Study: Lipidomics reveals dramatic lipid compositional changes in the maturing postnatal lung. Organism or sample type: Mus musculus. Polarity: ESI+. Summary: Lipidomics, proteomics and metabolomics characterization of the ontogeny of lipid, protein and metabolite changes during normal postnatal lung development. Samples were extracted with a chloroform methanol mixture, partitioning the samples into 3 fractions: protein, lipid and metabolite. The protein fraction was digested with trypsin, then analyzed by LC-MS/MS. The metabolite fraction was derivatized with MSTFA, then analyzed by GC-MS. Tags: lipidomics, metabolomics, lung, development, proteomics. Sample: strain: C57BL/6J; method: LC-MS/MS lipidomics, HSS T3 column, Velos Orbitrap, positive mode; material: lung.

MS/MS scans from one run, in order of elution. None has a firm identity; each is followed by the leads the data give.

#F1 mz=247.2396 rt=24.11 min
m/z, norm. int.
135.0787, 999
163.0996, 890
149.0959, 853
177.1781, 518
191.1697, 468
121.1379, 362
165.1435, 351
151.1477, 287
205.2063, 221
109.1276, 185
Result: Composition C18H31+; not identified further. This scan alone may not settle the call. Some main peaks are unassigned, so the spectrum may be mixed.

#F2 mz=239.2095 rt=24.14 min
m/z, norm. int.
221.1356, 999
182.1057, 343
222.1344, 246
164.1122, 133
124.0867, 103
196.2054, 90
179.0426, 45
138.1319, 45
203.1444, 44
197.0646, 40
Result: Composition C14H27N2O+; not identified further. This scan alone may not settle the call. Some main peaks are unassigned, so the spectrum may be mixed.

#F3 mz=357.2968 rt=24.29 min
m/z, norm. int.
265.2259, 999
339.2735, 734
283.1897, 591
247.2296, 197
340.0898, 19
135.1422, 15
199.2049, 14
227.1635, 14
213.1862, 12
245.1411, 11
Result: Composition C21H41O4+; not identified further. This scan alone may not settle the call. Some main peaks are unassigned, so the spectrum may be mixed.

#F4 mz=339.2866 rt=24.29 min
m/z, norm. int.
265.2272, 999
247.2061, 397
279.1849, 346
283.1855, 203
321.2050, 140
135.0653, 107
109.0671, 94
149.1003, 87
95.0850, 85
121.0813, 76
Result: Composition C21H39O3+; not identified further. This scan alone may not settle the call. Some main peaks are unassigned, so the spectrum may be mixed.

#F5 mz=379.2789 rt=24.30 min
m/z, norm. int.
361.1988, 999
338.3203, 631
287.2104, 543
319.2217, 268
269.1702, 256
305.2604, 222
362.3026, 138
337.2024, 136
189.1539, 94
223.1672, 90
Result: Composition C21H40NaO4+; not identified further. This ion alone may not settle the call.

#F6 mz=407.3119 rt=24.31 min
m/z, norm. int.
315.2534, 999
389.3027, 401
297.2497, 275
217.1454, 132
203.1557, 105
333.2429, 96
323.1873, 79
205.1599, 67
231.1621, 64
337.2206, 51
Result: Composition C25H43O4+; not identified further. This scan alone may not settle the call.

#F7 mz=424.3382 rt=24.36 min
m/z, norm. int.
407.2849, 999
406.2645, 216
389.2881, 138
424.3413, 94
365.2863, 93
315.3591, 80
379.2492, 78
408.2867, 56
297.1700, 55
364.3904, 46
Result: Best ion formula, uncertain: C25H46NO4+. This ion alone may not settle the call. Some main peaks are unassigned, so the spectrum may be mixed.

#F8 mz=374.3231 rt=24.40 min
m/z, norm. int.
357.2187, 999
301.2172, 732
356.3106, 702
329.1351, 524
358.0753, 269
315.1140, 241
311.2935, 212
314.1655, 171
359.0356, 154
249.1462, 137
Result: Best ion formula, uncertain: C21H44NO4+. Some main peaks are unassigned, so the spectrum may be mixed.

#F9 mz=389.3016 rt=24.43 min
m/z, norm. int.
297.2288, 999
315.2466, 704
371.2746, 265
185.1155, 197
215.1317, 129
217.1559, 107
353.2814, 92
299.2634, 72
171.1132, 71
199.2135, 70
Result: Composition C25H41O3+; not identified further. This scan alone may not settle the call. Some main peaks are unassigned, so the spectrum may be mixed.

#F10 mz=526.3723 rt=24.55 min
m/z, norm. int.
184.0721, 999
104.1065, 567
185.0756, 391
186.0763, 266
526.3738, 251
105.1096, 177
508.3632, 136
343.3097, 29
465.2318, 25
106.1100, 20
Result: Best ion formula, uncertain: C26H55NO7P+. The selected precursor is its M+2 isotope peak. (p = 0.81)

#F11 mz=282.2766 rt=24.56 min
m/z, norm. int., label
282.2771, 999, C18H36NO+ precursor
247.2402, 331, C18H31+ loss of H2O + NH3
265.2508, 270, C18H33O+ loss of NH3
97.1006, 150, C7H13+
135.1159, 126, C10H15+
114.0907, 116, C6H12NO+
149.1314, 110, C11H17+
111.1162, 109, C8H15+
95.0850, 102, C7H11+
128.1062, 93, C7H14NO+
Result: Tentatively the lipid FA 18:1 amide (C18H35NO, [M+H]+). (p = 0.61)

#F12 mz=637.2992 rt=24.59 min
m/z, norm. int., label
581.2382, 999, C29H43O8P2+ loss of C4H8
525.1757, 950, C25H35O8P2+
393.0832, 674, C15H23O8P2+
337.0209, 668, C11H15O8P2+
469.1141, 237, C21H27O8P2+
147.1156, 142, C11H15+
184.0720, 89, 
373.2600, 88, C17H43O4P2+
239.0446, 87, C11H12O4P+
372.2634, 52, 
Result: Best ion formula, uncertain: C33H51O8P2+. (p = 0.58).
Ranked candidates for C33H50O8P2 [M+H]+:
28% CC(C)(C)c1ccc(OP2(=O)OCC3(CO2)COP(=O)(Oc2ccc(C(C)(C)C)cc2C(C)(C)C)OC3)c(C(C)(C)C)c1
72% none of these

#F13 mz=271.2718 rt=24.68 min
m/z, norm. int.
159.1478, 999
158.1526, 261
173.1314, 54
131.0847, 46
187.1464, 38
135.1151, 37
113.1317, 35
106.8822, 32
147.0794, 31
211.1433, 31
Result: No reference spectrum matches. Candidate ion formulas, none certain: C16H35N2O+ 0.71. The first would be C16H34N2O as [M+H]+. Under C16H35N2O+: assigned ions: 159.1478 C8H19N2O+, 158.1526 C9H20NO+.

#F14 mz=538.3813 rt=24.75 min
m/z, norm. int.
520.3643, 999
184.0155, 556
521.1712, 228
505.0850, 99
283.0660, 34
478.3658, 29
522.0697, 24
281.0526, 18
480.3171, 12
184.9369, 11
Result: Best ion formula, uncertain: C27H57NO7P+. This scan alone may not settle the call.

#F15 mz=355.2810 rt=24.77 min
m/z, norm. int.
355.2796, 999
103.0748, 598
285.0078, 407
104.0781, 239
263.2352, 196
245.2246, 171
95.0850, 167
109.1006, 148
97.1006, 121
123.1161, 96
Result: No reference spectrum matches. Formula: undetermined. Small ions: 123.1161 C9H15+, 109.1006 C8H13+, 103.0748 C5H11O2+, 97.1006 C7H13+, 95.0850 C7H11+.

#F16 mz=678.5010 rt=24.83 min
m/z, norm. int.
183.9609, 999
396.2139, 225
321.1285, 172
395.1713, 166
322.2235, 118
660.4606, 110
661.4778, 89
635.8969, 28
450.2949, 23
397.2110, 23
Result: Best ion formula, uncertain: C36H73NO8P+. This scan alone may not settle the call. Some main peaks are unassigned, so the spectrum may be mixed.

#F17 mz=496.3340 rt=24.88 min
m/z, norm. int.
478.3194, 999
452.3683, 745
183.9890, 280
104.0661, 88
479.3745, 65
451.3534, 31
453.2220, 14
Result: Composition C24H51NO7P+; not identified further. This scan alone may not settle the call.

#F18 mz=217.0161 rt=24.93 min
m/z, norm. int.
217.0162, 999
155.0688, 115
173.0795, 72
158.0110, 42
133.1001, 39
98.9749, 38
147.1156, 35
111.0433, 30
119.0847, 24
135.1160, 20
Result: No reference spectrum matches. Formula: undetermined. Small ions: 111.0433 C6H7O2+.

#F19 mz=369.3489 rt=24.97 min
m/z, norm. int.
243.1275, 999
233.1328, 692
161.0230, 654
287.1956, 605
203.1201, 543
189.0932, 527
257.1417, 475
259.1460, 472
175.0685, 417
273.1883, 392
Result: Composition C27H45+; not identified further. This scan alone may not settle the call. Some main peaks are unassigned, so the spectrum may be mixed.

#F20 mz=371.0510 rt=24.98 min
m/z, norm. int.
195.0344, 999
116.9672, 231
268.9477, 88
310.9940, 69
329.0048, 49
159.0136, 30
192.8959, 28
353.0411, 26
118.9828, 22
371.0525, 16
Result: Likely metal adduct ion. (p = 0.78)

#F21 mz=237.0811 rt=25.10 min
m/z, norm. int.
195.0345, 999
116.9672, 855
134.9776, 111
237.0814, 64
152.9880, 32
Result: Reads as calcium adduct ion (CaC8H21O3S+). (p = 0.93)

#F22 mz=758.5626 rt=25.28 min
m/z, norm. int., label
184.0223, 999, C7H6NO5+
740.5178, 128, 
699.5062, 118, 
503.0421, 100, 
281.0162, 78, 
429.1486, 51, 
698.5419, 42, C40H77NO6P+ loss of C2H4O2
504.1565, 38, 
741.4309, 34, 
573.5065, 29, 
Result: Likely the lipid PC 34:2 (C42H80NO8P, [M+H]+). (p = 0.77)

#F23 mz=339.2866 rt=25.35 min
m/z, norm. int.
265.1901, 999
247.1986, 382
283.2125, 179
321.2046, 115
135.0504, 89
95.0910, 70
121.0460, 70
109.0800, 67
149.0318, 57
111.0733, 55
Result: Composition C21H39O3+; not identified further. This scan alone may not settle the call. Some main peaks are unassigned, so the spectrum may be mixed.

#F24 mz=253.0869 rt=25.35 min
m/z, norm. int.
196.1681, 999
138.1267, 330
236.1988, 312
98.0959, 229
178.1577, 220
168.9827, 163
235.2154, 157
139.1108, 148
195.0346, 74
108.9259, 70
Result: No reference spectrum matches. Formula: undetermined. Small ions: 139.1108 C9H15O+.

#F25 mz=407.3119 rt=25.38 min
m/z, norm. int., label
315.2658, 999, C22H35O+ loss of C3H8O3
407.3137, 926, C25H43O4+ precursor
297.2558, 209, C22H33+
203.1777, 198, C15H23+
121.1004, 168, C9H13+
217.1933, 124, C16H25+
333.2756, 108, C22H37O2+ loss of C3H6O2
135.1156, 98, C10H15+
189.1618, 78, C14H21+
323.2419, 78, 
Result: Likely formula C25H42O4 ([M+H]+, ion C25H43O4+). (p = 0.98)

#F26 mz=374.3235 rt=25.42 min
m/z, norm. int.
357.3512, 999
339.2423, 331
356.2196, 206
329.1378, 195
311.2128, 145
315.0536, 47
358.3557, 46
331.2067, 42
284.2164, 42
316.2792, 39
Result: Best ion formula, uncertain: C21H44NO4+. Some main peaks are unassigned, so the spectrum may be mixed.

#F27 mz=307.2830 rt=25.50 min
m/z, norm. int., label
138.1268, 999, C9H16N+
178.1578, 834, C12H20N+
98.0959, 484, C6H12N+
153.1375, 432, C9H17N2+
250.2259, 370, C15H28N3+ loss of C3H7N
193.1685, 170, C12H21N2+
179.1528, 87, C11H19N2+
235.2150, 74, C15H27N2+ loss of C3H8N2
290.2572, 68, C18H32N3+ loss of NH3
218.1887, 48, C15H24N+ loss of C3H11N3
Result: [M+H]+ of C18H34N4; a weak lead is CCC1CC(=NN=C2CC(C)(C)NC(C)(C)C2)CC(C)(C)N1 or something close to it. (p = 0.51).
Ranked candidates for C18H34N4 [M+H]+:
22% CC1(C)CC(=NN=C2CC(C)(C)NC(C)(C)C2)CC(C)(C)N1
9% CCC1CC(=NN=C2CC(C)(C)NC(C)(C)C2)CC(C)(C)N1
69% none of these

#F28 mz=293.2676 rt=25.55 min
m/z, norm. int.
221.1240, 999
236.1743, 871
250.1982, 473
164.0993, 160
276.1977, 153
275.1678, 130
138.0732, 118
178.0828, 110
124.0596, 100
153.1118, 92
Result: Composition C17H33N4+; not identified further. This scan alone may not settle the call. Some main peaks are unassigned, so the spectrum may be mixed.

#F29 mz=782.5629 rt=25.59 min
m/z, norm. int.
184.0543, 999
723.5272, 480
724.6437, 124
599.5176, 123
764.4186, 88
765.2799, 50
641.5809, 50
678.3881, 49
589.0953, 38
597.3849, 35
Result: Best ion formula, uncertain: C44H81NO8P+. Some main peaks are unassigned, so the spectrum may be mixed.

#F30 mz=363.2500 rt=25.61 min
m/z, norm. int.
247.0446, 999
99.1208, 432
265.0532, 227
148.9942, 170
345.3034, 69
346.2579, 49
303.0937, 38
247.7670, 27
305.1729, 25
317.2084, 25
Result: Composition C22H35O4+; not identified further. This scan alone may not settle the call. Some main peaks are unassigned, so the spectrum may be mixed.

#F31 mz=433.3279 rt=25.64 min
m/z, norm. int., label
433.3279, 999, C27H45O4+ precursor
341.2813, 362, C24H37O+ loss of C3H8O3
98.9835, 176, 
359.2916, 70, C24H39O2+ loss of C3H6O2
161.1313, 45, C12H17+
210.9482, 44, 
203.1777, 43, C15H23+
175.1466, 40, C13H19+
121.1003, 37, C9H13+
415.3177, 36, C27H43O3+ loss of H2O
Result: Likely formula C27H44O4 ([M+H]+, ion C27H45O4+). (p = 0.77)

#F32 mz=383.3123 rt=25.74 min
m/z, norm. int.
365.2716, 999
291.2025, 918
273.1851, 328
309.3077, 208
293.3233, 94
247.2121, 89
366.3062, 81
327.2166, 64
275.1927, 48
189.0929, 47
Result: Composition C23H43O4+; not identified further. This scan alone may not settle the call. Some main peaks are unassigned, so the spectrum may be mixed.

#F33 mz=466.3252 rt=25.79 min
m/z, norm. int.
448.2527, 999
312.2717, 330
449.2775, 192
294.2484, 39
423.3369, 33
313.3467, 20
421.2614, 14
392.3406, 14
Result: Composition C23H49NO6P+; not identified further. This scan alone may not settle the call. Some main peaks are unassigned, so the spectrum may be mixed.

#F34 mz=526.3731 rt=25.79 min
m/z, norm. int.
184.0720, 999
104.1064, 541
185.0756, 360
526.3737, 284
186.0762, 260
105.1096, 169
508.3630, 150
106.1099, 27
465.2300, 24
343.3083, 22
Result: Composition C26H55NO7P+; not identified further. Likely class: Glycerophospholipids. The selected precursor is its M+2 isotope peak. (p = 0.95)
